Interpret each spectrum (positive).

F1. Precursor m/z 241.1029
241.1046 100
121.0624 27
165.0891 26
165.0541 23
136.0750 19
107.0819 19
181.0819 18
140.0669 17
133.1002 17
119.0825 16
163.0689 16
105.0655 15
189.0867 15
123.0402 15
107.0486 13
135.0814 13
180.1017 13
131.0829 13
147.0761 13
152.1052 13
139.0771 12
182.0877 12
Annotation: Losses from the precursor: C2H4O2 to 181.0819. Low-mass fragments fit 147.0761 C5H11N2O3+, 105.0655 C3H9N2O2+. Formula: undetermined. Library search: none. It comes off at 1.6 min.

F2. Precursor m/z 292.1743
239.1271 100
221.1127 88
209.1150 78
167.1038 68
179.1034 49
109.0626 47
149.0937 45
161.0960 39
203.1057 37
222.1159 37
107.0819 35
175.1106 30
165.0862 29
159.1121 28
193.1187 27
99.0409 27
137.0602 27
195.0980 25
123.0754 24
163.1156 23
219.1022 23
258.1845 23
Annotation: The ion is C13H26NO6+. Much of the strong signal is not assigned to this ion. It comes off at 2.3 min.

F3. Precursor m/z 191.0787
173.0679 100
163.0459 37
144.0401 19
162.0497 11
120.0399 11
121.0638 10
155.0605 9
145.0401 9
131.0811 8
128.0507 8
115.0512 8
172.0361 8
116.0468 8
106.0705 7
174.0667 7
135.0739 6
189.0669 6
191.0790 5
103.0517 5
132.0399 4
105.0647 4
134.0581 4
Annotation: Losses from the precursor: H2O to 173.0679. Assigned ions: 173.0679 C8H10N2NaO+, 131.0811 C5H11N2O2+, 121.0638 C8H9O+, 116.0468 C6H7NNa+. Tentative composition C8H12N2NaO2+. Confidence 0.61. It comes off at 2.5 min.

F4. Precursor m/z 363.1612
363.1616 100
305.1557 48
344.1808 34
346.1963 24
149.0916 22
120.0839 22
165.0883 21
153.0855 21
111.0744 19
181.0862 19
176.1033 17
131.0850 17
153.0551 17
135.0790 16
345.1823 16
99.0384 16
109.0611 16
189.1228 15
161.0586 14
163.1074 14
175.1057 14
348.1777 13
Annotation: Low-mass fragments fit 163.1074 C6H15N2O3+, 153.0551 C8H9O3+, 149.0916 C5H13N2O3+, 131.0850 C10H11+. Formula: undetermined. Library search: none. It comes off at 2.6 min.

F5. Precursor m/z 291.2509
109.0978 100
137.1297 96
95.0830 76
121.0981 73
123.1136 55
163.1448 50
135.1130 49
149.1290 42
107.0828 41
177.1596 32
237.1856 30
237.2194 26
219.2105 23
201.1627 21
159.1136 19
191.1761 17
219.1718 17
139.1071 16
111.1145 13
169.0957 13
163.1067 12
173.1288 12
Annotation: Losses from the precursor: 3 H2O to 237.2194. Formula: undetermined. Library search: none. It comes off at 3.4 min.

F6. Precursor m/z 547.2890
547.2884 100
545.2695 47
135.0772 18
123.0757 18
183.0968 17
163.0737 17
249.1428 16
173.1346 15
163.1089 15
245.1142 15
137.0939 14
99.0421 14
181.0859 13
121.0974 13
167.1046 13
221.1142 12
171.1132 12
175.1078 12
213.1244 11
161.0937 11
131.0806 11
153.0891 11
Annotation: Low-mass fragments fit 131.0806 C5H11N2O2+. Formula: undetermined. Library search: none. It comes off at 4.7 min.

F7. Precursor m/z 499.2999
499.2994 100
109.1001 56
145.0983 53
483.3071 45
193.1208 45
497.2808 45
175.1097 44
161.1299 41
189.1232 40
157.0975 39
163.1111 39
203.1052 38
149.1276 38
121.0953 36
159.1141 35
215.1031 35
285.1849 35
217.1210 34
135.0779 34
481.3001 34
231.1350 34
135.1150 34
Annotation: Tentative composition C28H44NaO6+. This scan alone may not settle the call. Confidence 0.82. It comes off at 5.1 min.

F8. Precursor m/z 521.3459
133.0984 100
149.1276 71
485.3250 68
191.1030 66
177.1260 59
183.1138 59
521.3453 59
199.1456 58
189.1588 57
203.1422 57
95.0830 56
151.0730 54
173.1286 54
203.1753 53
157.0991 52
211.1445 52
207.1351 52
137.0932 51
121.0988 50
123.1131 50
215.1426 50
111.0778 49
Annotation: Losses from the precursor: 2 H2O to 485.3250. Tentative composition C30H49O7+. Another ion of the same compound would help confirm this. Much of the strong signal is not assigned to this ion. It comes off at 5.4 min.

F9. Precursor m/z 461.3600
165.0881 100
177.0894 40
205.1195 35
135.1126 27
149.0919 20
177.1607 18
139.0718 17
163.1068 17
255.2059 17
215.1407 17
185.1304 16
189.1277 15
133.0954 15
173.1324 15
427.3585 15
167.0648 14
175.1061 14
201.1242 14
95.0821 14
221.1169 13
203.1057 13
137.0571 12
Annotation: Tentative composition C29H49O4+. This scan alone may not settle the call. Much of the strong signal is not assigned to this ion. It comes off at 7.5 min.

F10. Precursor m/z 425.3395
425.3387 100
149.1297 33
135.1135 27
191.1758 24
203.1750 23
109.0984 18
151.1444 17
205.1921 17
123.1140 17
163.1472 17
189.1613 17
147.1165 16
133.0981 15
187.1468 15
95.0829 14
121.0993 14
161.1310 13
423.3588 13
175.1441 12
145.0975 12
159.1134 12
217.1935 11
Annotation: The ion is C29H45O2+. This scan alone may not settle the call. Much of the strong signal is not assigned to this ion. It comes off at 8.1 min.

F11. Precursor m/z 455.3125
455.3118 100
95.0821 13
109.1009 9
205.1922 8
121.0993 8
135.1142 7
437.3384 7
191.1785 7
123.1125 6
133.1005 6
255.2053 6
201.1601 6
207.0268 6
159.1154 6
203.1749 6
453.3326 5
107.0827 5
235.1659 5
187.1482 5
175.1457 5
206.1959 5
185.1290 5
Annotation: Tentative composition C27H44NaO4+. Confidence 0.78. It comes off at 8.4 min.
Possible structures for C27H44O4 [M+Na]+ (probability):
  Calcitetrol, C=C1C(=CC=C2CCCC3(C)C2CCC3C(C)CCC(O)C(C)(C)O)CC(O)CC1O (0.14)
  1-alpha-25,26-dihydroxy-vitamin D3, C=C1C(=CC=C2CCCC3(C)C2CCC3C(C)CCCC(C)(O)CO)CC(O)CC1O (0.05)
  other (0.81)

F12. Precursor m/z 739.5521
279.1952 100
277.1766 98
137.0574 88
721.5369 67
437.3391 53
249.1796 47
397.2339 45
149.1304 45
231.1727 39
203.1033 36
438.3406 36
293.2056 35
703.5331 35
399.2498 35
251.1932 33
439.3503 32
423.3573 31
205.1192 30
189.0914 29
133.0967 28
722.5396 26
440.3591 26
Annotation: Losses from the precursor: 2 H2O to 703.5331. Formula: undetermined. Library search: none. It comes off at 8.9 min.

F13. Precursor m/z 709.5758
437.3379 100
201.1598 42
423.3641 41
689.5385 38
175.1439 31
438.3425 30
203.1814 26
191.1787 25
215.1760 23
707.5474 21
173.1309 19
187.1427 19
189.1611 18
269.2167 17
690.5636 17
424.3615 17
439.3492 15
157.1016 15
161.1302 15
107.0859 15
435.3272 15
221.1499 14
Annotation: Tentative composition C46H77O5+. This scan alone may not settle the call. Much of the strong signal is not assigned to this ion. It comes off at 9.7 min.

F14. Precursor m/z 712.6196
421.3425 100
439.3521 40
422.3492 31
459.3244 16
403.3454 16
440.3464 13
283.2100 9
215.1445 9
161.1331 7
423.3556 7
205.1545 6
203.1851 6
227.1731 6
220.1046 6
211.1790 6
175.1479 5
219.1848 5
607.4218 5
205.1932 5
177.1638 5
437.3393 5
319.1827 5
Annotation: Tentative composition C46H82NO4+. This scan alone may not settle the call. Much of the strong signal is not assigned to this ion. It comes off at 11.9 min.

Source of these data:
Organism or sample type: Atta texana
Acquired on: maXis
Method: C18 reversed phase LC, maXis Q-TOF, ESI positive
Material: fungus garden
Extract: dichloromethane-methanol (2:1)
Setting: fungus garden layer D
Data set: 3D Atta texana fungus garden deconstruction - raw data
Tags: Atta texana, Fungus-growing Atta texana
Accession: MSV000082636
